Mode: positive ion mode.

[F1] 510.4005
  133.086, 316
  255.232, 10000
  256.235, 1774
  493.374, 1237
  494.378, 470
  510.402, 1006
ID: [M+NH4]+ of C26H52O8; a weak lead is CCCCCCCCCCCCCC(=O)OCCOCCOCCOCCOCCOCCO or something close to it. Estimated probability 0.60. tR 7.0 min.
Fragment ions: 255.232: C16H31O2+; 493.374: C26H53O8+ (loss of NH3); 510.402: C26H56NO8+ precursor
Ranked candidates for C26H52O8 [M+NH4]+: CCCCCCCCCCCCCC(=O)OCCOCCOCCOCCOCCOCCO (0.60); something else (0.40)

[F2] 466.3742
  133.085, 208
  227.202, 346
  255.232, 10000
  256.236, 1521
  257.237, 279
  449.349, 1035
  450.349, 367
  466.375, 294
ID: [M+NH4]+ of C24H48O7; a weak lead is CCCCCCCCCCCCCC(=O)OCCOCCOCCOCCOCCO or something close to it. Likely class: Fatty Acyls. Estimated probability 0.67. tR 7.0 min.
Fragment ions: 255.232: C16H31O2+; 449.349: C24H49O7+ (loss of NH3); 466.375: C24H52NO7+ precursor
Ranked candidates for C24H48O7 [M+NH4]+: CCCCCCCCCCCCCC(=O)OCCOCCOCCOCCOCCO (0.67); something else (0.33)

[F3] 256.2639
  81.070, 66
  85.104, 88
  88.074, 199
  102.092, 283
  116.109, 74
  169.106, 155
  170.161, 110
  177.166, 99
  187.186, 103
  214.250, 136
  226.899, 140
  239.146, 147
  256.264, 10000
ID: Ion C16H34NO+, likely [M+H]+ of C16H33NO; structure open. tR 7.1 min.

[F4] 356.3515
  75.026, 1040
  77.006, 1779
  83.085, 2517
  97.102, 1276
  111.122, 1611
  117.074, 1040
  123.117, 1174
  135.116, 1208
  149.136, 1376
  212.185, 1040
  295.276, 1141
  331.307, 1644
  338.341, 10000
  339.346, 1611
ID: Ion C22H46NO2+, likely [M+H]+ of C22H45NO2; structure open. Estimated probability 0.85. tR 7.1 min.
Fragment ions: 83.085: C6H11+; 123.117: C9H15+; 135.116: C10H15+; 338.341: C22H44NO+ (loss of H2O)

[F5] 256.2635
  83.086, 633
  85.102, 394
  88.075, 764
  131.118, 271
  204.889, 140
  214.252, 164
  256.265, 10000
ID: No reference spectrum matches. Formula: undetermined. Precursor loses C2H2O to 214.252. Small ions: 88.075 C4H10NO+. tR 7.1 min.

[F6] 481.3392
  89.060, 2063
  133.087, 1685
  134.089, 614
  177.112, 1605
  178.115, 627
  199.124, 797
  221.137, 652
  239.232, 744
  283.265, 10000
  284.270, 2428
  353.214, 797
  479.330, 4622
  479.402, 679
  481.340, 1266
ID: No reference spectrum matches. Formula: undetermined. Small ions: 89.060 C4H9O2+. Possible markers: 89.060 (polyethylene glycol unit). tR 7.3 min.

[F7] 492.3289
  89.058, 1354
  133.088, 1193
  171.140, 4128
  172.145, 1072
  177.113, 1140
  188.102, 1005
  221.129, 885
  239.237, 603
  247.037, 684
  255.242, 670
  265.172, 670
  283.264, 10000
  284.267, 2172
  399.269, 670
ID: Tentative composition C28H46NO6+. A better scan would help confirm this. Estimated probability 0.68. tR 7.3 min.
Fragment ions: 239.237: C16H31O+; 283.264: C18H35O2+

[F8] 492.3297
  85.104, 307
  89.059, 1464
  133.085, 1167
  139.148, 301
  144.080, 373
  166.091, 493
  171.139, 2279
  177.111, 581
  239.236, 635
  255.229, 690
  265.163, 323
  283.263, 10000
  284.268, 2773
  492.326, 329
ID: Tentative composition C28H46NO6+. A better scan would help confirm this. Estimated probability 0.81. tR 7.3 min.
Fragment ions: 171.139: C10H19O2+; 239.236: C16H31O+; 283.263: C18H35O2+; 492.326: C28H46NO6+ precursor

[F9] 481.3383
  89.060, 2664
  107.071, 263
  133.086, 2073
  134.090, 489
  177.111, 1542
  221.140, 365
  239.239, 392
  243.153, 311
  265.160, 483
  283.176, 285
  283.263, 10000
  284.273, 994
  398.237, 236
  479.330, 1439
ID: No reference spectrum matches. Formula: undetermined. Small ions: 89.060 C4H9O2+. Possible markers: 89.060 (polyethylene glycol unit). tR 7.3 min.

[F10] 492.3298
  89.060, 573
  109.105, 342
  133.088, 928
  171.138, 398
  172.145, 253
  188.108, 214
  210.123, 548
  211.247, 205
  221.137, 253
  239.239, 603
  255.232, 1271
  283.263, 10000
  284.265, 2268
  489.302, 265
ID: Tentative composition C28H46NO6+. A better scan would help confirm this. Estimated probability 0.83. tR 7.4 min.
Fragment ions: 255.232: C16H31O2+; 283.263: C18H35O2+

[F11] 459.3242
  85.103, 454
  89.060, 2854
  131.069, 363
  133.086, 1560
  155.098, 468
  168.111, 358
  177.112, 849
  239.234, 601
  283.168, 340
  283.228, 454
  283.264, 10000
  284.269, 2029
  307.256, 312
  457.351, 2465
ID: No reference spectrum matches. Formula: undetermined. Small ions: 89.060 C4H9O2+. Possible markers: 89.060 (polyethylene glycol unit). tR 7.4 min.

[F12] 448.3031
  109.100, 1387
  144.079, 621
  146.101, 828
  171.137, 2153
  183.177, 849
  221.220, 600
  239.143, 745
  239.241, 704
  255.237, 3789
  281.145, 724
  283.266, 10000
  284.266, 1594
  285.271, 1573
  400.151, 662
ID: Tentative composition C26H42NO5+. A better scan would help confirm this. Much of the strong signal is not assigned to this ion. tR 7.4 min.

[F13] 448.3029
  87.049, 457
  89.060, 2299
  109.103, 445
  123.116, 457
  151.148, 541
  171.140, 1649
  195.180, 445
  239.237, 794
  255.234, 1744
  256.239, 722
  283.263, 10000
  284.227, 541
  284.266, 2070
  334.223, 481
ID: Tentative composition C26H42NO5+. A better scan would help confirm this. Estimated probability 0.89. tR 7.4 min.
Fragment ions: 123.116: C9H15+; 151.148: C11H19+; 239.237: C16H31O+; 283.263: C18H35O2+ (loss of C8H7NO3)

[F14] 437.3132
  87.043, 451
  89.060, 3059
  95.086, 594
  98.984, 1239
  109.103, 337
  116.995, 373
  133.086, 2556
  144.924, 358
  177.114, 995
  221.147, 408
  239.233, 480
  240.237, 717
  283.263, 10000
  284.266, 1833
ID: Tentative composition C28H41N2O2+. A better scan would help confirm this. Estimated probability 0.81. tR 7.4 min.
Fragment ions: 87.043: C4H7O2+; 95.086: C7H11+; 283.263: C18H35O2+ (loss of C10H6N2)

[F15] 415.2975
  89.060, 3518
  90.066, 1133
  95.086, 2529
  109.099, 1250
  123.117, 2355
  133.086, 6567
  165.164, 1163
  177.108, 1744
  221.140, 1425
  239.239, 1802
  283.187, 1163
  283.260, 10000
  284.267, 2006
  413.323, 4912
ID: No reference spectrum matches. Formula: undetermined. Small ions: 165.164 C12H21+, 123.117 C9H15+, 95.086 C7H11+, 89.060 C4H9O2+. Possible markers: 89.060 (polyethylene glycol unit). tR 7.4 min.

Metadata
Source: Homo sapiens
Instrument: maXis impact HD
Study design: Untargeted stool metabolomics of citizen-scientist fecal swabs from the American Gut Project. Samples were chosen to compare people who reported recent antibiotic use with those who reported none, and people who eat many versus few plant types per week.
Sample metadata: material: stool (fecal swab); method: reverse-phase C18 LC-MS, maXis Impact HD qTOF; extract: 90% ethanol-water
Study: American Gut Phase 1 - Metabolomics
